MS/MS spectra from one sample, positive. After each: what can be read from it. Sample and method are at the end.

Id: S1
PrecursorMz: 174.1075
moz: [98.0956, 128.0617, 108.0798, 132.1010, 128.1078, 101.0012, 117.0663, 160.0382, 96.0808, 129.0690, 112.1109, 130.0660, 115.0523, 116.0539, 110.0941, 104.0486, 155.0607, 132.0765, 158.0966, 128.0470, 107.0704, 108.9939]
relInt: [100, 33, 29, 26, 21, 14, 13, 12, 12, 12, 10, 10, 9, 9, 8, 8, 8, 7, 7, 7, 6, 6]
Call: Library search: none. Formula: undetermined. By mass alone: 96.0808 C6H10N+. Observed at 4.0 min.

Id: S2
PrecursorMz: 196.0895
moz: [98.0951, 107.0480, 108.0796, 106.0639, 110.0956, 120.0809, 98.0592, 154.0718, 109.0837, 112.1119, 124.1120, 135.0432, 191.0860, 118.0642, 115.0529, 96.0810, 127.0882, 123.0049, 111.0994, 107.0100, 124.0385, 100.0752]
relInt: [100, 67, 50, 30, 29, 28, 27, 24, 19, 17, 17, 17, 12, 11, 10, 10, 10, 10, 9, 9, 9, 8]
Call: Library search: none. Candidate ion formulas, none certain: C9H14N3S+, score 0.26. By mass alone: 96.0810 C6H10N+. Observed at 4.0 min.

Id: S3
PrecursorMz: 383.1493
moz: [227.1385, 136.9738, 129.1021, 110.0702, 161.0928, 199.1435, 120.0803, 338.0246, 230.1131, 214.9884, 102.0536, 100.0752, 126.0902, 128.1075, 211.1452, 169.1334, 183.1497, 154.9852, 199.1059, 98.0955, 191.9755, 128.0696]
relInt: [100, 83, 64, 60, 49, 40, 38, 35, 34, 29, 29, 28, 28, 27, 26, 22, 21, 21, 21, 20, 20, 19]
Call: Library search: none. Formula: undetermined. By mass alone: 102.0536 C4H8NO2+, 98.0955 C6H12N+. Observed at 4.0 min.

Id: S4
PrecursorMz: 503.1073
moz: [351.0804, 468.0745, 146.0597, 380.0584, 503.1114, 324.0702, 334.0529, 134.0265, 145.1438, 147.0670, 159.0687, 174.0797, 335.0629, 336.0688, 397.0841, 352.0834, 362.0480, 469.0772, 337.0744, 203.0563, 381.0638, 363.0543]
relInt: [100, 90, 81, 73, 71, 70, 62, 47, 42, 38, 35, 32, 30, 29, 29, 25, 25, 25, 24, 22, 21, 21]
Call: Likely metal adduct ion. Observed at 4.1 min.

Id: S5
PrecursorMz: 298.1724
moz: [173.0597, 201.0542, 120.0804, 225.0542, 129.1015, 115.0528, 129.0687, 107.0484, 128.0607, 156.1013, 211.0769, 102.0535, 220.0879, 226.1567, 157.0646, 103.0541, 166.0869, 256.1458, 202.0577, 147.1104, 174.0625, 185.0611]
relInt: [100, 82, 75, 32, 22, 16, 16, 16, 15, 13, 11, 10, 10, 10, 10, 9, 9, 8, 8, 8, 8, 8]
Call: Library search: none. Formula: undetermined. By mass alone: 147.1104 C6H15N2O2+, 102.0535 C4H8NO2+. Observed at 4.1 min.

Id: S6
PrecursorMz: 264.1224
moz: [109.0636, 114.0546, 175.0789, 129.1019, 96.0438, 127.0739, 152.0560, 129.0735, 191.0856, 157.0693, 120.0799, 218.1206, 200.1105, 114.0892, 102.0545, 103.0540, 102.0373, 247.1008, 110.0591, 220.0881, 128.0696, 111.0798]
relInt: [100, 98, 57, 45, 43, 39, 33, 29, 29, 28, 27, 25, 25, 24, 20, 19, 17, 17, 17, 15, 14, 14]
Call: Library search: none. Candidate ion formulas, none certain: C11H22NO4S+, score 0.15. By mass alone: 102.0545 C4H8NO2+. Observed at 4.1 min.

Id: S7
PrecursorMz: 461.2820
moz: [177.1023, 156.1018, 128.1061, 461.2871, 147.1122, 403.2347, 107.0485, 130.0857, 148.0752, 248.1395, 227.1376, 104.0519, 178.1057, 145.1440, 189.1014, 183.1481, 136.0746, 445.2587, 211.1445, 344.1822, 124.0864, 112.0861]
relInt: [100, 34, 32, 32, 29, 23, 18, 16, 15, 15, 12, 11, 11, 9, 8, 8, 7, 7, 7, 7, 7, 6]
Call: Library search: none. Candidate ion formulas, none certain: C22H41N2O8+, score 0.21. By mass alone: 145.1440 C6H17N4+. Observed at 4.1 min.

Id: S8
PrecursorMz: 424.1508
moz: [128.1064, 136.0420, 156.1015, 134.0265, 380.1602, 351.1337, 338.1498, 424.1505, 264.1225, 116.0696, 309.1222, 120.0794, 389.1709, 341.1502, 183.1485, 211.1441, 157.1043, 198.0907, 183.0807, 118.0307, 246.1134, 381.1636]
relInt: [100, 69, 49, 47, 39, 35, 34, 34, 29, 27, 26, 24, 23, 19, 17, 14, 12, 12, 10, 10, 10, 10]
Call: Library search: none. Candidate ion formulas, none certain: C19H26N3O6S+, score 0.10. Precursor loses CO2 to 380.1602, C3H2O3 to 338.1498. By mass alone: 116.0696 C5H10NO2+. Observed at 4.1 min.

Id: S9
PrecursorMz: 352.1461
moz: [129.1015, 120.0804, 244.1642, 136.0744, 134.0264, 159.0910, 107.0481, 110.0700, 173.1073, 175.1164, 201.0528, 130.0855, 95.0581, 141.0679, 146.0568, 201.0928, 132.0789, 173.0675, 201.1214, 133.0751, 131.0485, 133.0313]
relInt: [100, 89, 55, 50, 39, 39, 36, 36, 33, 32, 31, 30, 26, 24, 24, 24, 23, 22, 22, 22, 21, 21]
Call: Likely formula C16H21N3O6 ([M+H]+, ion C16H22N3O6+). A better scan would help confirm this. Observed at 4.2 min.
Possible structures for C16H21N3O6 [M+H]+ (probability): 0.42 Cc1cc2nc(C(N)=O)c(=O)n(CC(O)C(O)C(O)CO)c2cc1C; 0.06 Cc1ccc2nc(C(N)=O)c(=O)n(CC(O)C(O)C(O)CO)c2c1C; 0.52 other

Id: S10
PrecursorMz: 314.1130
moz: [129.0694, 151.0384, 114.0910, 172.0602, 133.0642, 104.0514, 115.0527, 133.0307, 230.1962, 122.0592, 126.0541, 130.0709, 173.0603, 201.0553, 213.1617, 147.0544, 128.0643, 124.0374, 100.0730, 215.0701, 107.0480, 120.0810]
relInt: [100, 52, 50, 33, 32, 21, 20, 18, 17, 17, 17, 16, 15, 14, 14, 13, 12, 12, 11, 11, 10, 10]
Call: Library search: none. Formula: undetermined. Observed at 4.2 min.

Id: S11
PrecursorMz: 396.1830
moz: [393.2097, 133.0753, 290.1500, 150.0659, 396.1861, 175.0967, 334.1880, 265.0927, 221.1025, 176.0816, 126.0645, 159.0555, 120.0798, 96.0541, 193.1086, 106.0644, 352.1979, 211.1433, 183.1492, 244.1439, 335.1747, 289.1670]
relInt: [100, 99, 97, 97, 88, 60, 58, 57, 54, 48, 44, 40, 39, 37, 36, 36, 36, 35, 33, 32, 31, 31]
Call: Likely calcium adduct ion: CaC16H36O6S+. Observed at 4.3 min.

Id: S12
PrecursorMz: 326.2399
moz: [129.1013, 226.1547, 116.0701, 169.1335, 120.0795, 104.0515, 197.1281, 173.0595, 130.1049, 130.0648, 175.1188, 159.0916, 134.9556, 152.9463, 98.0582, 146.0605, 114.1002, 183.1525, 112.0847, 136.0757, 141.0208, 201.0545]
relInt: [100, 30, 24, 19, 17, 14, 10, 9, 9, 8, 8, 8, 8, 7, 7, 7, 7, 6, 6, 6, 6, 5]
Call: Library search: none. Formula: undetermined. By mass alone: 116.0701 C5H10NO2+, 114.1002 C5H12N3+. Observed at 4.3 min.

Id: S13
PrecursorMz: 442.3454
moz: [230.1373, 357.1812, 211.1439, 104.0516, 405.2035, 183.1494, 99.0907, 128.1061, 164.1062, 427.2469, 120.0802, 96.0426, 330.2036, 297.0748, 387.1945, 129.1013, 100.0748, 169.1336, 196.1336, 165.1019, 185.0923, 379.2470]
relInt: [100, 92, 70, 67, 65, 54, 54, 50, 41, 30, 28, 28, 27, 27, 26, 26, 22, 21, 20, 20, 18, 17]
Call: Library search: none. Formula: undetermined. By mass alone: 99.0907 C5H11N2+. Observed at 4.3 min.

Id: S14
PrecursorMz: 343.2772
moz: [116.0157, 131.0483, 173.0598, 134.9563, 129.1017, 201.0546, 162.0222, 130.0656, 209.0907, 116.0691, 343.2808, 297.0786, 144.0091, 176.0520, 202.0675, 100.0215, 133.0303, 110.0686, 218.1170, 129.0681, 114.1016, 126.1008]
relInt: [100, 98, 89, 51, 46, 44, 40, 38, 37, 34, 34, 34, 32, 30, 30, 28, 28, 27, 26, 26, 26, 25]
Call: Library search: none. Formula: undetermined. By mass alone: 116.0691 C5H10NO2+. Observed at 4.3 min.

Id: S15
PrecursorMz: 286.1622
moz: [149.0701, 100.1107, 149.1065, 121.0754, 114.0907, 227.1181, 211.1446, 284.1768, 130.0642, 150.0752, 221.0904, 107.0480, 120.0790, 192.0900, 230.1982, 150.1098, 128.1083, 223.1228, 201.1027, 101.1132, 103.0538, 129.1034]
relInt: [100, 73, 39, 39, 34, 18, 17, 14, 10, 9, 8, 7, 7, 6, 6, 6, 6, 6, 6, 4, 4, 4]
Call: Best ion formula, uncertain: C15H20N5O+. A better scan would help confirm this. Observed at 4.4 min.

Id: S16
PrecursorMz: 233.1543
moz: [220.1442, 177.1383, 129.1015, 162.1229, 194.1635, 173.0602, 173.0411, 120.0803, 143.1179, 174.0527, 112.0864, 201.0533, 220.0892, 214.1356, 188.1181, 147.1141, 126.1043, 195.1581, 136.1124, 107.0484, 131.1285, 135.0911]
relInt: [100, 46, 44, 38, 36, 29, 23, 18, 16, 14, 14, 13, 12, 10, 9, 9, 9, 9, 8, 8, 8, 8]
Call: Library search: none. Formula: undetermined. By mass alone: 131.1285 C5H15N4+. Observed at 4.4 min.

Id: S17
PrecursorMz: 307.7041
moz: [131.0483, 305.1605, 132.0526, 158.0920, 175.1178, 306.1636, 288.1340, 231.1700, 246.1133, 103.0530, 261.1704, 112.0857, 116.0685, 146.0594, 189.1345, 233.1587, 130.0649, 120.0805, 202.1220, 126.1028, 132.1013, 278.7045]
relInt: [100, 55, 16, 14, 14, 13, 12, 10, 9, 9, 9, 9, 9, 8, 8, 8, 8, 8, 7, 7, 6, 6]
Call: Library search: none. Formula: undetermined. Observed at 4.5 min.

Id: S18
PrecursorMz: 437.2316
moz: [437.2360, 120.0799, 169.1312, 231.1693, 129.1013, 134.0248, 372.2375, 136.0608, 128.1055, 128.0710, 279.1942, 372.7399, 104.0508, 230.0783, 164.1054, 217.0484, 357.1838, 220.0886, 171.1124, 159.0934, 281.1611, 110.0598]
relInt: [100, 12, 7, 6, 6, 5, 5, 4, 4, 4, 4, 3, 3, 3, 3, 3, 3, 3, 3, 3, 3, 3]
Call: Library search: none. Formula: undetermined. Observed at 4.5 min.

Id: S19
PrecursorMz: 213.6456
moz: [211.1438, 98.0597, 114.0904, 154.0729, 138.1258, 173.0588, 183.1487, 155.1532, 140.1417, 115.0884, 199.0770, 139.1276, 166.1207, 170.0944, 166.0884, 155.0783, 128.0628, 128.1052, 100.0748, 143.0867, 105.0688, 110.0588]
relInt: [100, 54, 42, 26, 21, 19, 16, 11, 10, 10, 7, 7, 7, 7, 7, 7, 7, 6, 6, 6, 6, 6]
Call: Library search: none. Formula: undetermined. Observed at 4.6 min.

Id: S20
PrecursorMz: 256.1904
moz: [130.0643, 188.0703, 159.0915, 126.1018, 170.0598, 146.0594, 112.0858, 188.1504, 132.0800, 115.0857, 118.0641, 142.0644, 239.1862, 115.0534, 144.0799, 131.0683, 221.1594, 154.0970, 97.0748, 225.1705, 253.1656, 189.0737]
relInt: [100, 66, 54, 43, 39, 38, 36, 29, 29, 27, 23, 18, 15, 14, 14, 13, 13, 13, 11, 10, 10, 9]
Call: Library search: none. Formula: undetermined. Observed at 4.7 min.

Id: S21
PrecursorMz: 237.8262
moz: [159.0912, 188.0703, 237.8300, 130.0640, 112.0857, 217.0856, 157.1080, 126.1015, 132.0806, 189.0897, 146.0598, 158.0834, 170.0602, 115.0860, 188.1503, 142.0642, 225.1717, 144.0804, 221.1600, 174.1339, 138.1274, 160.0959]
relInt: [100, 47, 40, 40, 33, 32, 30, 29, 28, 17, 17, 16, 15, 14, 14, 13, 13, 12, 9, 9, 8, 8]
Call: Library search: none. Formula: undetermined. Observed at 4.7 min.

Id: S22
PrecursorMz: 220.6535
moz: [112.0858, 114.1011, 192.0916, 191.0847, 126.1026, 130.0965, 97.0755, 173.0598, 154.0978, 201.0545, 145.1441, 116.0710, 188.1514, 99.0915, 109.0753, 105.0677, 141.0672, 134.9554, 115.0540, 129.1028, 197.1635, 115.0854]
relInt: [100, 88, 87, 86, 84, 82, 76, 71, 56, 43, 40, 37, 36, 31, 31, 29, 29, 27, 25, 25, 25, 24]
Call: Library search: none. Formula: undetermined. Observed at 4.7 min.

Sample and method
Sample origin: Photorhabdus or Xenorhabdus
Instrument: impact
Preparation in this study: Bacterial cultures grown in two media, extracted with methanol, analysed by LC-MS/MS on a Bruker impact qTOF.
Method: Bruker impact qTOF LC-MS/MS
Extract: methanol
Material: bacterial culture extract
Data set: PhotoXeno Thai screen
Keywords: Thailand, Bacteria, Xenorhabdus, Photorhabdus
